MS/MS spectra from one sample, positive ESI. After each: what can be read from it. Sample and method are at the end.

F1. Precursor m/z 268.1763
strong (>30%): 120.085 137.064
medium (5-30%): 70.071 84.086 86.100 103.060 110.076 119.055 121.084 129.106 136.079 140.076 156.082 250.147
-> No confident match or formula. RT = 2.5 min

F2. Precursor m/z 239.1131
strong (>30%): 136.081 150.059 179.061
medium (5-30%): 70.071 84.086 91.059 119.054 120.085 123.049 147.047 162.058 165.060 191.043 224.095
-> Best ion formula, uncertain: C10H15N4O3+. This spectrum alone may not be enough to confirm it. Much of the strong signal is not assigned to this ion. RT = 0.7 min

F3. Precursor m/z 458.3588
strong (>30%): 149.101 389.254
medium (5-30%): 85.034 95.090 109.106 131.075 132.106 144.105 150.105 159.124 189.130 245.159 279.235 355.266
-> By mass alone: 159.124 C6H15N4O+. RT = 5.0 min

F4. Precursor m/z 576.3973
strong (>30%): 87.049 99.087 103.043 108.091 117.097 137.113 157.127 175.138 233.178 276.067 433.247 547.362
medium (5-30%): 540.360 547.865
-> No annotation. RT = 7.6 min

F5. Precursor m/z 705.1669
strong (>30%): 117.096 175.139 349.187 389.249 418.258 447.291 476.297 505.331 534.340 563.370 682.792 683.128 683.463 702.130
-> Unassigned. RT = 10.0 min

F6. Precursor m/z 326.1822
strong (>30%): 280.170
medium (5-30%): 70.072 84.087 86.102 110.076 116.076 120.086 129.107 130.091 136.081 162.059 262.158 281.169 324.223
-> Not annotated. RT = 2.9 min

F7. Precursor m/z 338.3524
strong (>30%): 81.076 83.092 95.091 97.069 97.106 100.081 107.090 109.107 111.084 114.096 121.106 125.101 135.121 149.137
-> Not annotated. RT = 9.2 min

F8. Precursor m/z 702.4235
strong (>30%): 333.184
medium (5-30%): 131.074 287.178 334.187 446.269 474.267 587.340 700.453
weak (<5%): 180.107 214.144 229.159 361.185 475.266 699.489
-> Unknown. RT = 6.0 min

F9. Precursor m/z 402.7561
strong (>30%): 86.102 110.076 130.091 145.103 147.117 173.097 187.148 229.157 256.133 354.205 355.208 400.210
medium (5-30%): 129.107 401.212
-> By mass alone: 145.103 C11H13+. RT = 2.9 min

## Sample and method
Organism: Mus musculus
Acquired on: impact
Study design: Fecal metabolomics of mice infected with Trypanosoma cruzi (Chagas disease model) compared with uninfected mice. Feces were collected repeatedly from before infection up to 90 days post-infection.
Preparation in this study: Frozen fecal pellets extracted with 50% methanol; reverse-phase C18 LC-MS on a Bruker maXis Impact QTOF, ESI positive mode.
Run details: time: day 35 post-infection; latitude and longitude as deposited: 32.84 N, 117.26 W; extract: 50% methanol; method: LC-MS C18 positive ESI, maXis Impact; health: Chagas disease (infected); treatment: Trypanosoma cruzi infection (CL+Luc); infection phase: post; material: feces
MassIVE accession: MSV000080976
